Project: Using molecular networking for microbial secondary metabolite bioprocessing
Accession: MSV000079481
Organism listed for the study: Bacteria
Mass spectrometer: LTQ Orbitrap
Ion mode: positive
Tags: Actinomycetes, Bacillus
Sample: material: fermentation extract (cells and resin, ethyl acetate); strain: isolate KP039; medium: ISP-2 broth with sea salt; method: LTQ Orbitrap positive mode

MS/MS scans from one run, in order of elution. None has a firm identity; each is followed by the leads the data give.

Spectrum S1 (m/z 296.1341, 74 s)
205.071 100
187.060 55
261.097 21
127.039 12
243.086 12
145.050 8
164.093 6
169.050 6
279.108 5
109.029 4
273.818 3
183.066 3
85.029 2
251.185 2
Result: Fragments with one fitting formula: 164.093 C7H10N5+, 145.050 C6H9O4+.

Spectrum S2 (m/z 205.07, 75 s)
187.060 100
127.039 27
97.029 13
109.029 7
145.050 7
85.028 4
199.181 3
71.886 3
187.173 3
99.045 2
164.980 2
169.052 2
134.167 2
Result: Fragments with one fitting formula: 145.050 C6H9O4+, 127.039 C6H7O3+, 97.029 C5H5O2+.

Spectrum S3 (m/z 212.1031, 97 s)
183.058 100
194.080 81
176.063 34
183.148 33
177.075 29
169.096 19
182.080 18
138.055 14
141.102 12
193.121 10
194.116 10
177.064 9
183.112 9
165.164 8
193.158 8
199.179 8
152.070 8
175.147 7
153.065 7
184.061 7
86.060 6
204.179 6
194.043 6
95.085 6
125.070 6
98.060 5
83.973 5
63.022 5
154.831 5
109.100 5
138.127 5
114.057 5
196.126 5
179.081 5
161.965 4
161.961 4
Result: Fragments with one fitting formula: 141.102 C7H13N2O+, 138.055 C7H8NO2+, 98.060 C5H8NO+, 95.085 C7H11+, 86.060 C4H8NO+.

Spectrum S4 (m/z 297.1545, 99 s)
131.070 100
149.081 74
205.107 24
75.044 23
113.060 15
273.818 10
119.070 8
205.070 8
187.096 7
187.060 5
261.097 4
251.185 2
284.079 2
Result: The ion at 149.081 would be the monomer if this is a proton-bound dimer. Fragments with one fitting formula: 149.081 C6H13O4+, 131.070 C6H11O3+, 119.070 C5H11O3+, 75.044 C3H7O2+.

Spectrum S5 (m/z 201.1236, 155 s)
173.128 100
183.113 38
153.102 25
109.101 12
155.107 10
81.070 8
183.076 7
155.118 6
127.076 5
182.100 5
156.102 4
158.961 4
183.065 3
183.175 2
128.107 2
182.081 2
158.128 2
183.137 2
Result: Fragments with one fitting formula: 173.128 C8H17N2O2+, 155.118 C8H15N2O+, 155.107 C9H15O2+, 153.102 C8H13N2O+, 127.076 C7H11O2+, 109.101 C8H13+, 81.070 C6H9+.

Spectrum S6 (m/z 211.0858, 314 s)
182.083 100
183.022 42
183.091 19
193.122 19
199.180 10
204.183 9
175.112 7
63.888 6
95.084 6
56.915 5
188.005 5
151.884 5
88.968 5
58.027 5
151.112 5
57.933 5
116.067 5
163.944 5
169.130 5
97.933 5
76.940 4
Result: Not annotated.

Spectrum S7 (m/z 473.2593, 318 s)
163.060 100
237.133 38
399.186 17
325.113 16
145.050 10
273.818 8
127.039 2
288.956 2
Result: Fragments with one fitting formula: 163.060 C6H11O5+, 145.050 C6H9O4+.

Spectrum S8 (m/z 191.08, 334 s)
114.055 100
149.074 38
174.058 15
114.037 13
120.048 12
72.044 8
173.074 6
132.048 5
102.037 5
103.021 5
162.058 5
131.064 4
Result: Fragments with one fitting formula: 114.055 C5H8NO2+, 72.044 C3H6NO+.

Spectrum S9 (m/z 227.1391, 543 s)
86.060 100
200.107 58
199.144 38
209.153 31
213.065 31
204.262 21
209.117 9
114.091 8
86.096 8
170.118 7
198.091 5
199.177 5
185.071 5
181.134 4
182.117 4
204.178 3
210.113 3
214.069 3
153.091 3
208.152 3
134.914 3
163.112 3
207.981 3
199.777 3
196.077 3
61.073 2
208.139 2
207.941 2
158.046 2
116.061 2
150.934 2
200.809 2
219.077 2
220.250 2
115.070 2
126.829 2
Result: Fragments with one fitting formula: 170.118 C9H16NO2+, 114.091 C6H12NO+, 86.096 C5H12N+, 86.060 C4H8NO+.

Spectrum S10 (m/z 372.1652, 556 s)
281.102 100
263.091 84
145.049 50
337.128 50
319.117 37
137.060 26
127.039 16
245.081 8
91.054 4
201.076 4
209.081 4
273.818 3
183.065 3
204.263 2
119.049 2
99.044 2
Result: Fragments with one fitting formula: 145.049 C6H9O4+, 137.060 C8H9O2+, 127.039 C6H7O3+.

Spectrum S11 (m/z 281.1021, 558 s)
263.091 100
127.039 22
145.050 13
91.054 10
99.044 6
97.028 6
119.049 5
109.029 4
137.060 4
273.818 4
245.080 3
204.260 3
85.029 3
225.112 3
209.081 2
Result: Fragments with one fitting formula: 145.050 C6H9O4+, 127.039 C6H7O3+, 99.044 C5H7O2+, 97.028 C5H5O2+, 91.054 C7H7+.

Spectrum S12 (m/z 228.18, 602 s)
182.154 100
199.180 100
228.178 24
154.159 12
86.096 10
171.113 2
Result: Fragments with one fitting formula: 86.096 C5H12N+.

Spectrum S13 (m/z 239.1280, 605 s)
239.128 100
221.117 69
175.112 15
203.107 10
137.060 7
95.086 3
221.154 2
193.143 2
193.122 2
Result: Fragments with one fitting formula: 137.060 C8H9O2+.

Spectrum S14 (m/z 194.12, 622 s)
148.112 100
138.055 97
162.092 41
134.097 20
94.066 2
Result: No annotation.

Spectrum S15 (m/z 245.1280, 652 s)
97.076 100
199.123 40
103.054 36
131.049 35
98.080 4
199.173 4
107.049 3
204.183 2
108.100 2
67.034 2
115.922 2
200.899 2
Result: Fragments with one fitting formula: 103.054 C8H7+, 97.076 C5H9N2+.

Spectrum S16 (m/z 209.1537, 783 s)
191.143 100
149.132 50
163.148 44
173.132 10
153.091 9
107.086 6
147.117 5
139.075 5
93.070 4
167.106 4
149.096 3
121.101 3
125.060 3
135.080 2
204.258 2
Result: Fragments with one fitting formula: 163.148 C12H19+, 153.091 C9H13O2+, 149.132 C11H17+, 147.117 C11H15+, 139.075 C8H11O2+, 107.086 C8H11+.
